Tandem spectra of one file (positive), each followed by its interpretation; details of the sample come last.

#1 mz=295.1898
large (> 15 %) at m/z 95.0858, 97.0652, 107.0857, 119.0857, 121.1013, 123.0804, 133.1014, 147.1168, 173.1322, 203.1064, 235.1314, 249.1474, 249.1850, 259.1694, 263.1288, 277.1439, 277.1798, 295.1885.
Mass differences fit H2O to 277.1798, 2 H2O to 259.1694, CH2O2 to 249.1850, C2H6O to 249.1474. By mass alone: 173.1322 C13H17+, 147.1168 C11H15+, 133.1014 C10H13+, 123.0804 C8H11O+, 121.1013 C9H13+, 119.0857 C9H11+, 107.0857 C8H11+, 97.0652 C6H9O+, 95.0858 C7H11+. RT 8.5 min.

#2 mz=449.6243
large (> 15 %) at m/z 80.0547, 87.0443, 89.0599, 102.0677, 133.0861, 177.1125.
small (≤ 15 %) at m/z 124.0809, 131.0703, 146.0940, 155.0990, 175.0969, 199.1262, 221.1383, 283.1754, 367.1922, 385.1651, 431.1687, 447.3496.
By mass alone: 133.0861 C6H13O3+, 89.0599 C4H9O2+, 87.0443 C4H7O2+. RT 6.0 min.

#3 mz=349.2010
large (> 15 %) at m/z 151.0755 [C9H11O2+ (loss of C11H18O3)], 271.1336 [C17H19O3+ (loss of C3H10O2)], 285.1486 [C18H21O3+ (loss of C2H8O2)], 285.1849 [C19H25O2+ (loss of CH2O2 + H2O)], 313.1794 [C20H25O3+ (loss of 2 H2O)], 331.1534, 331.1906 [C20H27O4+ (loss of H2O)], 349.2002 [C20H29O5+ (precursor)].
small (≤ 15 %) at m/z 107.0857 [C8H11+], 133.1012 [C10H13+], 135.0807 [C9H11O+], 229.1223 [C15H17O2+ (loss of C5H12O3)], 243.1385 [C16H19O2+ (loss of C4H10O3)], 257.1543 [C17H21O2+ (loss of C3H8O3)], 271.1674, 289.1433 [C17H21O4+ (loss of C3H8O)], 303.1585 [C18H23O4+ (loss of C2H6O)], 303.1950 [C19H27O3+ (loss of CH2O2)].
Likely formula C20H28O5 ([M+H]+, ion C20H29O5+). (p = 0.87). RT 8.0 min.

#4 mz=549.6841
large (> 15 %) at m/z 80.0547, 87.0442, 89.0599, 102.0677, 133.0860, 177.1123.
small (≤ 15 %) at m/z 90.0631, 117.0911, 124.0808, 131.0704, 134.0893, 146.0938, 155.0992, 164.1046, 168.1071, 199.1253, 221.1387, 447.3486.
By mass alone: 133.0860 C6H13O3+, 89.0599 C4H9O2+, 87.0442 C4H7O2+. RT 7.3 min.

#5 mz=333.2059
large (> 15 %) at m/z 93.0702 [C7H9+], 95.0857 [C7H11+], 105.0700 [C8H9+], 107.0858 [C8H11+], 119.0856 [C9H11+], 135.0806 [C9H11O+ (loss of C11H18O3)], 145.1015 [C11H13+ (loss of C9H16O4)], 171.1176 [C13H15+ (loss of C7H14O4)], 187.1119 [C13H15O+ (loss of C7H14O3)], 227.1436 [C16H19O+ (loss of C4H10O3)], 255.1380 [C17H19O2+ (loss of C3H10O2)], 269.1538 [C18H21O2+ (loss of C2H8O2)], 273.1488 [C17H21O3+ (loss of C3H8O)], 287.1640 [C18H23O3+ (loss of C2H6O)], 297.1851 [C20H25O2+ (loss of 2 H2O)], 315.1589, 315.1953 [C20H27O3+ (loss of H2O)], 333.2055 [C20H29O4+ (precursor)].
Composition C20H29O4+; not identified further. (p = 1.00). RT 8.5 min.

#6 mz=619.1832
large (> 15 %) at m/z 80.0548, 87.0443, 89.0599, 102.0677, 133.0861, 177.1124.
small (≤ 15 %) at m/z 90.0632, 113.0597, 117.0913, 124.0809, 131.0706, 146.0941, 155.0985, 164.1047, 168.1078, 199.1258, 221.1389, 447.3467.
By mass alone: 133.0861 C6H13O3+, 131.0706 C6H11O3+, 89.0599 C4H9O2+, 87.0443 C4H7O2+. RT 7.2 min.

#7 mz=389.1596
large (> 15 %) at m/z 109.0651 [C7H9O+], 149.0237 [C8H5O3+], 185.0970 [C13H13O+], 253.1225 [C17H17O2+ (loss of C4H8O5)], 285.1488 [C18H21O3+ (loss of C3H4O4)], 299.1640 [C19H23O3+ (loss of C2H2O4)], 309.1473, 313.1436 [C19H21O4+ (loss of C2H4O3)], 327.1589 [C20H23O4+ (loss of CH2O3)], 327.1959, 331.1548 [C19H23O5+ (loss of C2H2O2)], 345.1707 [C20H25O5+ (loss of CO2)], 355.1549, 373.1272, 373.1656.
small (≤ 15 %) at m/z 199.1115 [C14H15O+ (loss of C7H10O6)], 299.1278 [C18H19O4+ (loss of C3H6O3)], 373.2030.
Best ion formula, uncertain: C21H25O7+. (p = 0.53). RT 6.2 min.

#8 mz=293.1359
large (> 15 %) at m/z 187.1121 [C13H15O+ (loss of CH7NaO4)], 275.1639, 293.1361 [C14H22NaO5+ (precursor)].
small (≤ 15 %) at m/z 95.0855 [C7H11+ (loss of C7H11NaO5)], 109.1015 [C8H13+ (loss of C6H9NaO5)], 145.1013 [C11H13+ (loss of C3H9NaO5)], 159.1170 [C12H15+ (loss of C2H7NaO5)], 173.0957 [C12H13O+ (loss of C2H9NaO4)], 173.1325 [C13H17+ (loss of CH5NaO5)], 201.0908 [C13H13O2+ (loss of CH9NaO3)], 215.1074 [C14H15O2+ (loss of H7NaO3)], 215.1431, 233.1166 [C14H17O3+ (loss of H5NaO2)], 233.1535, 247.1326, 247.1686, 261.1130, 275.1283.
Composition C14H22NaO5+; not identified further. Another ion of the same compound would help confirm this. (p = 0.97). RT 8.4 min.

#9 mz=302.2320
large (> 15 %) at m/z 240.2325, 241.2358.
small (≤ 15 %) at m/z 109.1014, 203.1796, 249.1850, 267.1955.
Best ion formula, uncertain: C16H32NO4+. The call may need more than this one scan. Much of the strong signal is not assigned to this ion. RT 8.7 min.

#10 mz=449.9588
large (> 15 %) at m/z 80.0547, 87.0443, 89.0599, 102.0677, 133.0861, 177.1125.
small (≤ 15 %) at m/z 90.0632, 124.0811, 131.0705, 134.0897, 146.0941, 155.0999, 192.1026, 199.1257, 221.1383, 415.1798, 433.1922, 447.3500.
By mass alone: 133.0861 C6H13O3+, 89.0599 C4H9O2+, 87.0443 C4H7O2+. RT 6.0 min.

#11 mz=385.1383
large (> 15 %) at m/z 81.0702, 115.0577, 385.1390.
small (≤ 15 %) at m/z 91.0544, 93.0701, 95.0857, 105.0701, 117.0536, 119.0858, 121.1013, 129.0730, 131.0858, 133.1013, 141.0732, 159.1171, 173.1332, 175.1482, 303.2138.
By mass alone: 173.1332 C13H17+, 159.1171 C12H15+, 133.1013 C10H13+, 131.0858 C10H11+, 121.1013 C9H13+, 119.0858 C9H11+, 105.0701 C8H9+, 95.0857 C7H11+, 93.0701 C7H9+, 91.0544 C7H7+, 81.0702 C6H9+. RT 8.7 min.

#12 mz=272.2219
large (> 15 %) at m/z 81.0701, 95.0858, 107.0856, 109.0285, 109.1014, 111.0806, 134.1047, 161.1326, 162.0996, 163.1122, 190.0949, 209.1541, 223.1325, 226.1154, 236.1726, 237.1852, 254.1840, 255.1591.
Likely formula C15H26O3 ([M+NH4]+, ion C15H30NO3+). RT 8.4 min.

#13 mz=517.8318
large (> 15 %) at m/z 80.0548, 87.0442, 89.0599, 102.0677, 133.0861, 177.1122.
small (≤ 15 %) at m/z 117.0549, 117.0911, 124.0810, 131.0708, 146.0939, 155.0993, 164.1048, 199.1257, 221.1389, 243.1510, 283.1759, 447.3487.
By mass alone: 133.0861 C6H13O3+, 131.0708 C6H11O3+, 117.0549 C5H9O3+, 89.0599 C4H9O2+, 87.0442 C4H7O2+. RT 6.7 min.

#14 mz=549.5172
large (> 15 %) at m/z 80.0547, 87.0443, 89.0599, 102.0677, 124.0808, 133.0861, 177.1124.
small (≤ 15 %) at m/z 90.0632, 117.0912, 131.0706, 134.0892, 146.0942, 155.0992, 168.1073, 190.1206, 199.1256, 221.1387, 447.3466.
By mass alone: 133.0861 C6H13O3+, 89.0599 C4H9O2+, 87.0443 C4H7O2+. RT 7.3 min.

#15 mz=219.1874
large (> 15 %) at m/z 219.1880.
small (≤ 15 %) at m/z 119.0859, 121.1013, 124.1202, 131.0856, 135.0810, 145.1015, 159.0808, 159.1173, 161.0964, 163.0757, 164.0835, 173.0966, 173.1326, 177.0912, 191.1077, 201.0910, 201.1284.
By mass alone: 173.1326 C13H17+, 159.1173 C12H15+, 145.1015 C11H13+, 131.0856 C10H11+, 121.1013 C9H13+, 119.0859 C9H11+. RT 8.7 min.

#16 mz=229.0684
large (> 15 %) at m/z 95.0857, 211.1329, 212.0657 [C14H12S+•], 229.0683 [C14H13OS+ (precursor)].
small (≤ 15 %) at m/z 81.0701 [C6H9+ (loss of C8H4OS)], 83.0858, 96.0890, 107.0857, 109.1013, 110.1048, 123.1170, 133.1010, 151.1117, 169.1231, 176.1516, 183.1170, 194.1625, 211.1119.
Best ion formula, uncertain: C14H13OS+. (p = 0.65). RT 8.3 min.

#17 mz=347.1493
large (> 15 %) at m/z 255.1377 [C17H19O2+ (loss of C2H4O4)], 283.1329 [C18H19O3+ (loss of CH2O2 + H2O)], 283.1692, 301.1433 [C18H21O4+ (loss of CH2O2)], 301.1800, 329.1392 [C19H21O5+ (loss of H2O)], 329.1754, 347.1484 [C19H23O6+ (precursor)].
small (≤ 15 %) at m/z 145.1013 [C11H13+], 157.1015 [C12H13+ (loss of C7H10O6)], 171.1171 [C13H15+ (loss of C6H8O6)], 173.0964 [C12H13O+ (loss of C7H10O5)], 199.1122 [C14H15O+ (loss of C5H8O5)], 213.1270 [C15H17O+ (loss of C4H6O5)], 227.1063 [C15H15O2+ (loss of C4H8O4)], 241.1227 [C16H17O2+ (loss of C3H6O4)], 269.1179 [C17H17O3+ (loss of C2H6O3)], 311.1638.
Likely formula C19H22O6 ([M+H]+, ion C19H23O6+). (p = 0.77). RT 6.2 min.
Structure candidates for C19H22O6 [M+H]+, most likely first: 17% Gibberellic acid, C=C1CC23CC1(O)CCC2C12C=CC(O)C(C)(C(=O)O1)C2C3C(=O)O; 6% Ponalactone A, CC(C)C1OC(=O)C=C2C1=CC1OC(=O)C3(C)C(O)C4OC4C2(C)C13; 77% other

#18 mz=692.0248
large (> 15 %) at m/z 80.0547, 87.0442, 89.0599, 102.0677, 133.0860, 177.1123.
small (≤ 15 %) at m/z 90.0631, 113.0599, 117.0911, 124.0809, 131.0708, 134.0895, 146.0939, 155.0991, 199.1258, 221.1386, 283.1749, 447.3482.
By mass alone: 133.0860 C6H13O3+, 131.0708 C6H11O3+, 117.0911 C6H13O2+, 89.0599 C4H9O2+, 87.0442 C4H7O2+. RT 7.3 min.

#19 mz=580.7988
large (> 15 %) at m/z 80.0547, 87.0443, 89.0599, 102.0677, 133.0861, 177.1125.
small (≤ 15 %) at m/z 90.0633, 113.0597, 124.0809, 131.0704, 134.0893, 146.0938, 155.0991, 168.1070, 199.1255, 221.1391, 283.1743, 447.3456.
By mass alone: 133.0861 C6H13O3+, 131.0704 C6H11O3+, 89.0599 C4H9O2+, 87.0443 C4H7O2+. RT 7.5 min.

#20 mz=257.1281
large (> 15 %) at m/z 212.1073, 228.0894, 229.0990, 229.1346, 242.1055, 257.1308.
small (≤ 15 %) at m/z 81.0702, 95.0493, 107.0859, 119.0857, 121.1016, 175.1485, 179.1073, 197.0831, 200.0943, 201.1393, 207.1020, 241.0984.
Mass differences fit CO to 229.1346, CH3NO to 212.1073. By mass alone: 121.1016 C9H13+, 119.0857 C9H11+, 107.0859 C8H11+, 95.0493 C6H7O+, 81.0702 C6H9+. RT 7.4 min.

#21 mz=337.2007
large (> 15 %) at m/z 97.0286 [C5H5O2+], 151.0755 [C9H11O2+ (loss of C10H18O3)], 235.1332 [C14H19O3+ (loss of C5H10O2)], 273.1489 [C17H21O3+ (loss of C2H8O2)], 301.1792 [C19H25O3+ (loss of 2 H2O)], 319.1539, 319.1906 [C19H27O4+ (loss of H2O)], 337.2009 [C19H29O5+ (precursor)].
small (≤ 15 %) at m/z 119.0858 [C9H11+], 189.1275 [C13H17O+ (loss of C6H12O4)], 207.1378 [C13H19O2+ (loss of C6H10O3)], 231.1387 [C15H19O2+ (loss of C4H10O3)], 245.1540 [C16H21O2+ (loss of C3H8O3)], 259.1330 [C16H19O3+ (loss of C3H10O2)], 277.1433 [C16H21O4+ (loss of C3H8O)], 291.1588 [C17H23O4+ (loss of C2H6O)], 301.1430, 305.1691.
Likely formula C19H28O5 ([M+H]+, ion C19H29O5+). (p = 0.79). RT 7.5 min.

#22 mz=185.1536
large (> 15 %) at m/z 81.0702 [C6H9+ (loss of C5H12O2)], 83.0858 [C6H11+ (loss of C5H10O2)], 84.9599, 93.0700 [C7H9+ (loss of C4H12O2)], 95.0856 [C7H11+ (loss of C4H10O2)], 97.0649 [C6H9O+ (loss of C5H12O)], 107.0857 [C8H11+ (loss of C3H10O2)], 109.1014 [C8H13+ (loss of C3H8O2)], 111.0805 [C7H11O+ (loss of C4H10O)], 111.1168 [C8H15+ (loss of C3H6O2)], 135.1170 [C10H15+ (loss of CH6O2)], 153.1276 [C10H17O+ (loss of CH4O)].
small (≤ 15 %) at m/z 79.0545 [C6H7+ (loss of C5H14O2)], 83.0493 [C5H7O+ (loss of C6H14O)], 102.9703, 143.9969, 162.0077, 185.1539 [C11H21O2+ (precursor)].
Likely formula C11H20O2 ([M+H]+, ion C11H21O2+). (p = 0.93). RT 8.7 min.

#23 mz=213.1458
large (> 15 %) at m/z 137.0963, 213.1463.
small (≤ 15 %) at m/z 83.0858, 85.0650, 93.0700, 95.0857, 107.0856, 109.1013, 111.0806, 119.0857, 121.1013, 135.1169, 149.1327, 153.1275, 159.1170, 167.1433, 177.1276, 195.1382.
By mass alone: 137.0963 C9H13O+. RT 6.9 min.

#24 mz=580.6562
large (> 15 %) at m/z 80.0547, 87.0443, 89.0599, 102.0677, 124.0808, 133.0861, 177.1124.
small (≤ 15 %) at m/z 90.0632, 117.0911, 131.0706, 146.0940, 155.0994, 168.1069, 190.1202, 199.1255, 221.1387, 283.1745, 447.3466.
By mass alone: 133.0861 C6H13O3+, 131.0706 C6H11O3+, 89.0599 C4H9O2+, 87.0443 C4H7O2+. RT 7.5 min.

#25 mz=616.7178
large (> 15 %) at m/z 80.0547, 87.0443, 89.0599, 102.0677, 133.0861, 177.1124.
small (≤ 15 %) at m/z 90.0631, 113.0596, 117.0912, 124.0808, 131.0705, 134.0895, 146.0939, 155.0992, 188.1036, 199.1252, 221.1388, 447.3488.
By mass alone: 133.0861 C6H13O3+, 117.0912 C6H13O2+, 89.0599 C4H9O2+, 87.0443 C4H7O2+. RT 7.4 min.

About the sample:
Source given for the study: environmental samples
MS platform: Q-Exactive
Preparation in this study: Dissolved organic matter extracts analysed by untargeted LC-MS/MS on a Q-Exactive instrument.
Method: Q-Exactive LC-MS/MS
Material: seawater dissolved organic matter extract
Title: DOM Scripps Pier - 02162016
